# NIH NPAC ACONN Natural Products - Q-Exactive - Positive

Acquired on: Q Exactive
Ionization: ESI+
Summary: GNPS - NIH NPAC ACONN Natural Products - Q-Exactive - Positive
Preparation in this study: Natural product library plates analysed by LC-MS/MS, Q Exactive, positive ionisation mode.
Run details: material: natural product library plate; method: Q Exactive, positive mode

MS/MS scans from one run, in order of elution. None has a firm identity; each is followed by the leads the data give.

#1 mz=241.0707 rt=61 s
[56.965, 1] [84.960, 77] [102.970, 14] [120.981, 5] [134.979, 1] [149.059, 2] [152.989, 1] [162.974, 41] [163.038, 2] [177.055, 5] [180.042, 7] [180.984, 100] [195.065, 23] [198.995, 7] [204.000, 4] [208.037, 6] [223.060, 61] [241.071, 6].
Best ion formula, uncertain: C11H13O6+. Much of the strong signal is not assigned to this ion.

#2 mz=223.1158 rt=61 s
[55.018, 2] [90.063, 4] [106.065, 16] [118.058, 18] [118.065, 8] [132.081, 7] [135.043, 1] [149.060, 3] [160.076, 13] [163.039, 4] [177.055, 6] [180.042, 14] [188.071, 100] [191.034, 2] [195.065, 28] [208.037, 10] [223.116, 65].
No confident match or formula.

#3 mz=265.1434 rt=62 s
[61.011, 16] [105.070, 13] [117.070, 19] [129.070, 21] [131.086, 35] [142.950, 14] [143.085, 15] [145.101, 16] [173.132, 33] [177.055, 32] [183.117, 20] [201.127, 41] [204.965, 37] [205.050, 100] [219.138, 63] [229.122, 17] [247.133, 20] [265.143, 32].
The ion is C15H21O4+. (p = 0.99).
Fragment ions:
  265.143 = C15H21O4+ precursor
  247.133 = C15H19O3+ (loss of H2O)
  229.122 = C15H17O2+ (loss of 2 H2O)
  219.138 = C14H19O2+ (loss of CH2O2)
  201.127 = C14H17O+ (loss of CH2O2 + H2O)
  183.117 = C14H15+ (loss of CH6O4)
  177.055 = C10H9O3+ (loss of C5H12O)
  173.132 = C13H17+ (loss of C2H4O4)
  145.101 = C11H13+
  143.085 = C11H11+
  131.086 = C10H11+
  129.070 = C10H9+
  117.070 = C9H9+
  105.070 = C8H9+
Ranked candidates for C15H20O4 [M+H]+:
  C=C1C(=O)OCC1CC=C(C)CC1CC(C)C(=O)O1: 12%
  not listed: 88%

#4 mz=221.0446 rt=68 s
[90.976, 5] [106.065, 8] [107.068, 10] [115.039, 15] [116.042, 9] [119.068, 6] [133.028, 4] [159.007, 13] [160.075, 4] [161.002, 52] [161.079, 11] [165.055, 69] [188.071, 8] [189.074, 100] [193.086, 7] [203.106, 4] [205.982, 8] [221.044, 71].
By mass alone: 115.039 C5H7O3+.

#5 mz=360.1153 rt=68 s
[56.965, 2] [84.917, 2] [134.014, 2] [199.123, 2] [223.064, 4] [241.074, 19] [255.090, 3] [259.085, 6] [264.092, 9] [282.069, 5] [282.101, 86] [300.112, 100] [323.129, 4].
Unassigned.

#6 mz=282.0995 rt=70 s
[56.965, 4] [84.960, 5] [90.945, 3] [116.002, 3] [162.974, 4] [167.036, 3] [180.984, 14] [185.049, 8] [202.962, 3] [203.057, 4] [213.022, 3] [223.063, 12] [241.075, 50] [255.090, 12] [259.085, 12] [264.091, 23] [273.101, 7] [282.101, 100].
Tentative formulas, best first: C13H17ClN3O2+, score 0.19.

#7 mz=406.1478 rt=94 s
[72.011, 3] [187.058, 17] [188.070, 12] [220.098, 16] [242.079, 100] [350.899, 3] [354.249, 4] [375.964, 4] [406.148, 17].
Tentative formulas, best first: C18H25NNaO8+, score 0.45.

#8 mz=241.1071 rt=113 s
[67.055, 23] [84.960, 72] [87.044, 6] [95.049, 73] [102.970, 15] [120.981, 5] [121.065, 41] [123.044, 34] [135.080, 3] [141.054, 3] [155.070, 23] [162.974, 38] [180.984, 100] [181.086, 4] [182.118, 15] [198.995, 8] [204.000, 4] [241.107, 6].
Best ion formula, uncertain: C12H17O5+. Much of the strong signal is not assigned to this ion.

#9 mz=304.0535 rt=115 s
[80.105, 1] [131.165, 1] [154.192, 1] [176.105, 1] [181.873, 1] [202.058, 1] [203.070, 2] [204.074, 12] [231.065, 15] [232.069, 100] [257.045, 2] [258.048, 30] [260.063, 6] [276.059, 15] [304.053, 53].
The ion is C15H11O7+. The selected precursor is its M+1 isotope peak.

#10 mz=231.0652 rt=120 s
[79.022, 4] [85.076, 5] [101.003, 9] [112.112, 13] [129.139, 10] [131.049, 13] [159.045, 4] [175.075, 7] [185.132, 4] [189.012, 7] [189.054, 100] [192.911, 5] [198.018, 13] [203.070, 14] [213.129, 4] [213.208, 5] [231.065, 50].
Mass differences fit CO to 203.070, C2H2O to 189.054.

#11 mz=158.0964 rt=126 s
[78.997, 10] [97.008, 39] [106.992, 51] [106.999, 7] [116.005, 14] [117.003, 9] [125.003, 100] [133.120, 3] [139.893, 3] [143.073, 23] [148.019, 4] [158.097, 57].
Best ion formula, uncertain: C11H12N+. This spectrum alone may not be enough to confirm it. Much of the strong signal is not assigned to this ion.

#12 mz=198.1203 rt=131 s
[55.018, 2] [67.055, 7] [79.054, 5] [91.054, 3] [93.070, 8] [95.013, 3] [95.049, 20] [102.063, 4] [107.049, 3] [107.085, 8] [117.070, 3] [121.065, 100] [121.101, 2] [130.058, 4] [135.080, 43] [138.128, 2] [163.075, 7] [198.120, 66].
Not annotated.

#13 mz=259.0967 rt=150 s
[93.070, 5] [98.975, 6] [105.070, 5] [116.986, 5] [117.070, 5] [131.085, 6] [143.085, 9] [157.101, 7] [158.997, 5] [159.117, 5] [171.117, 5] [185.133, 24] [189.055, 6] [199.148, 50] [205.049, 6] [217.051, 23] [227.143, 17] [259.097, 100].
Best ion formula, uncertain: C15H15O4+.

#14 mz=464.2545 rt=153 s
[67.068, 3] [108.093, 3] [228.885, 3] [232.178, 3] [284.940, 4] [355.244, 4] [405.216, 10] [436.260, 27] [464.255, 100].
C27H34N3O4+; most likely C27H33N3O4 as [M+H]+. No structure assigned. (p = 0.79).
Fragment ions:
  464.255 = C27H34N3O4+ precursor
  436.260 = C26H34N3O3+ (loss of CO)
  405.216 = C25H29N2O3+ (loss of C2H5NO)
Ranked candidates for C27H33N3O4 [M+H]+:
  Paraherquamide b, CN1C(=O)C23CCCN2CC12CC1(C(=O)Nc4c1ccc1c4OC=CC(C)(C)O1)C(C)(C)C2C3: 38%
  C=C1COc2ccc3c(c2OC1)NC(=O)C31CC23CN4CCCCC4(CC2C1(C)C)C(=O)N3C: 16%
  Marcfortine B, CC1(C)C=COc2c(ccc3c2NC(=O)C32CC34CN5CCCCC5(CC3C2(C)C)C(=O)N4)O1: 9%
  not listed: 37%

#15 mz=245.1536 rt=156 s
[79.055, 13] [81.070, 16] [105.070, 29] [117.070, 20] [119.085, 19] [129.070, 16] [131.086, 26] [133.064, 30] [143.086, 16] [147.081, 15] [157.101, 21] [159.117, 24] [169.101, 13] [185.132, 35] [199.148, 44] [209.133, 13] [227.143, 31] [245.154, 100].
Mass differences fit H2O to 227.143, 2 H2O to 209.133, CH2O2 to 199.148, C2H4O2 to 185.132. By mass alone: 169.101 C13H13+, 159.117 C12H15+, 157.101 C12H13+, 143.086 C11H11+, 131.086 C10H11+, 129.070 C10H9+, 119.085 C9H11+, 117.070 C9H9+, 105.070 C8H9+, 81.070 C6H9+, 79.055 C6H7+.

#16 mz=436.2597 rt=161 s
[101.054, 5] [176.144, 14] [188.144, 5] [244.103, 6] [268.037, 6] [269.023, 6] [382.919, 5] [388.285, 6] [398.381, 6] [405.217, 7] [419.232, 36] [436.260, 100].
Best ion formula, uncertain: C26H34N3O3+. (p = 0.76).
Fragment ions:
  436.260 = C26H34N3O3+ precursor
  419.232 = C26H31N2O3+ (loss of NH3)
  405.217 = C25H29N2O3+ (loss of CH5N)
  188.144 = C13H18N+
  176.144 = C12H18N+

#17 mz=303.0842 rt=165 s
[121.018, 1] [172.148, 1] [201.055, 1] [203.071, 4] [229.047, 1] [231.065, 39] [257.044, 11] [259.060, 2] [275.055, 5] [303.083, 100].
Best ion formula, uncertain: C14H16NaO6+. (p = 0.84).
Fragment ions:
  303.083 = C14H16NaO6+ precursor
  231.065 = C13H11O4+ (loss of CH5NaO2)
  203.071 = C12H11O3+

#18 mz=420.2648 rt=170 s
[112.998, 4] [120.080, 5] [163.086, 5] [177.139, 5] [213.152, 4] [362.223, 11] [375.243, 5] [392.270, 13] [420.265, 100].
[M+H]+ of C26H33N3O2; a weak lead is CC(C)CC1NC(=O)C2(CCN(Cc3ccccc3)CC2)N(Cc2ccccc2)C1=O or something close to it. (p = 0.63).
Fragment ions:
  420.265 = C26H34N3O2+ precursor
  392.270 = C25H34N3O+ (loss of CO)
  375.243 = C25H31N2O+ (loss of CH3NO)
  362.223 = C23H28N3O+ (loss of C3H6O)
  213.152 = C15H19N+•
  177.139 = C11H17N2+
  163.086 = C9H11N2O+
  120.080 = C8H10N+
Ranked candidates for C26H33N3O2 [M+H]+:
  CC(C)CC1NC(=O)C2(CCN(Cc3ccccc3)CC2)N(Cc2ccccc2)C1=O: 63%
  not listed: 37%

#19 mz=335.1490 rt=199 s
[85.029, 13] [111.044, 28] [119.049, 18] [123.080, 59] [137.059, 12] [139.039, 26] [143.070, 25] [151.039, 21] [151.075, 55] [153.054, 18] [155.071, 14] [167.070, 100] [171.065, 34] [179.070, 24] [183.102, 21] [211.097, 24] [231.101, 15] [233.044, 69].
C18H23O6+; most likely C18H22O6 as [M+H]+. No structure assigned. (p = 0.86).
Fragment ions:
  233.044 = C12H9O5+
  231.101 = C14H15O3+
  211.097 = C11H15O4+
  183.102 = C10H15O3+
  179.070 = C10H11O3+
  171.065 = C8H11O4+
  167.070 = C9H11O3+
  155.071 = C8H11O3+
  153.054 = C8H9O3+
  151.075 = C9H11O2+
  151.039 = C8H7O3+
  143.070 = C7H11O3+
  139.039 = C7H7O3+
  137.059 = C8H9O2+
  123.080 = C8H11O+
  119.049 = C8H7O+
  111.044 = C6H7O2+
  85.029 = C4H5O2+

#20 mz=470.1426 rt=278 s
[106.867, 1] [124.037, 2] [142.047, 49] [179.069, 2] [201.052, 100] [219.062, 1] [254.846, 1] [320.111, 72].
[M+Na]+ of C22H25NO9, probably Cc1cc(OC(=O)c2c(C)c(C)c(O)c(C)c2O)cc(O)c1C(=O)NC(C(=O)O)C(C)O. (p = 0.71).
Fragment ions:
  320.111 = C14H19NNaO6+
  201.052 = C10H10NaO3+
  142.047 = C4H9NNaO3+
Ranked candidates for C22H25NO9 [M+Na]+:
  Cc1cc(OC(=O)c2c(C)c(C)c(O)c(C)c2O)cc(O)c1C(=O)NC(C(=O)O)C(C)O: 71%
  not listed: 29%

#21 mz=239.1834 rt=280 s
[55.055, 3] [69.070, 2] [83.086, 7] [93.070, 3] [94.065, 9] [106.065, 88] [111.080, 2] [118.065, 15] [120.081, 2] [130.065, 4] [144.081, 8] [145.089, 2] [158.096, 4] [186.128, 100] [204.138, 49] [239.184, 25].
By mass alone: 83.086 C6H11+.

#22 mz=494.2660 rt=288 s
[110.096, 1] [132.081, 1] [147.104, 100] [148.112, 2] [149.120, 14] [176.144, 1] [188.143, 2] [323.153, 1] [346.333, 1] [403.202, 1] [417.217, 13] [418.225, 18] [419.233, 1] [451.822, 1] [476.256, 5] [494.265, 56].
Tentative formulas, best first: C28H36N3O5+, score 0.31.

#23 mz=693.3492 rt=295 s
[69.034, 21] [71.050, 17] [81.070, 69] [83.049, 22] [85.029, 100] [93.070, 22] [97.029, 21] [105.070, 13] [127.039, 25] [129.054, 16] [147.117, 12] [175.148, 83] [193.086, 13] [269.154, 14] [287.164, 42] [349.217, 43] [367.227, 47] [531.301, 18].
[M+H]+ of C36H52O13; a weak lead is CC1OC(OC2C=C3CCC4C(CCC5(C)C(c6ccc(=O)oc6)CCC45O)C3(C)CC2)C(O)C(OC2OC(CO)C(O)C(O)C2O)C1O or something close to it. Class: Steroids and steroid derivatives. (p = 0.52).
Fragment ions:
  367.227 = C24H31O3+
  349.217 = C24H29O2+
  287.164 = C18H23O3+
  269.154 = C18H21O2+
  193.086 = C11H13O3+
  175.148 = C13H19+
  147.117 = C11H15+
  129.054 = C6H9O3+
  127.039 = C6H7O3+
  105.070 = C8H9+
  97.029 = C5H5O2+
  93.070 = C7H9+
  85.029 = C4H5O2+
  83.049 = C5H7O+
  81.070 = C6H9+
  71.050 = C4H7O+
  69.034 = C4H5O+
Ranked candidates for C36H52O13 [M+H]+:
  CC1OC(OC2C=C3CCC4C(CCC5(C)C(c6ccc(=O)oc6)CCC45O)C3(C)CC2)C(O)C(OC2OC(CO)C(O)C(O)C2O)C1O: 25%
  scillaren A, CC1OC(OC2C=C3CCC4C(CCC5(C)C(c6ccc(=O)oc6)CCC45O)C3(C)CC2)C(O)C(O)C1OC1OC(CO)C(O)C(O)C1O: 16%
  CC1OC(OC2C(O)C(CO)OC(OC3C=C4CCC5C(CCC6(C)C(c7ccc(=O)oc7)CCC56O)C4(C)CC3)C2O)C(O)C(O)C1O: 11%
  CC1OC(OC2C(CO)OC(OC3C=C4CCC5C(CCC6(C)C(c7ccc(=O)oc7)CCC56O)C4(C)CC3)C(O)C2O)C(O)C(O)C1O: 8%
  not listed: 40%

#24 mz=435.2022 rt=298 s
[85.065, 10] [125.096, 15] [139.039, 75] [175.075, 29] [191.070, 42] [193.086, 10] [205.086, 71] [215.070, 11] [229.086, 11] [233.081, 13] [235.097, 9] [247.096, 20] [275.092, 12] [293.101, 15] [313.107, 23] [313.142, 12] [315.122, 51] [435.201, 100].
[M+H]+ of C23H30O8; a weak lead is Asteltoxin B, CCC1OC2OC(C3OC3C=CC=Cc3oc(=O)cc(OC)c3C)C(O)C2(C)C1(C)O or something close to it. (p = 0.50).
Fragment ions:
  435.201 = C23H31O8+ precursor
  315.122 = C18H19O5+
  293.101 = C15H17O6+
  275.092 = C15H15O5+
  247.096 = C14H15O4+
  235.097 = C13H15O4+
  233.081 = C13H13O4+
  229.086 = C14H13O3+
  215.070 = C13H11O3+
  205.086 = C12H13O3+
  193.086 = C11H13O3+
  191.070 = C11H11O3+
  175.075 = C11H11O2+
  139.039 = C7H7O3+
  125.096 = C8H13O+
  85.065 = C5H9O+
Ranked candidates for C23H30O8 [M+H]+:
  Asteltoxin B, CCC1OC2OC(C3OC3C=CC=Cc3oc(=O)cc(OC)c3C)C(O)C2(C)C1(C)O: 18%
  CCC1OC2OC3C(O)C(C=CC=Cc4oc(=O)cc(OC)c4C)OC3C2(C)C1(C)O: 14%
  CCC1OC2(C)C(O)C(C3OC3C=CC=Cc3oc(=O)cc(OC)c3C)OC1(C)C2O (in silico): 3%
  not listed: 65%

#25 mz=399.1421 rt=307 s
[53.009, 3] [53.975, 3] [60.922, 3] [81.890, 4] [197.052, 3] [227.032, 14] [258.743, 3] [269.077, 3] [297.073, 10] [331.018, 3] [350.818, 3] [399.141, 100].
Best ion formula, uncertain: C20H24NaO7+.
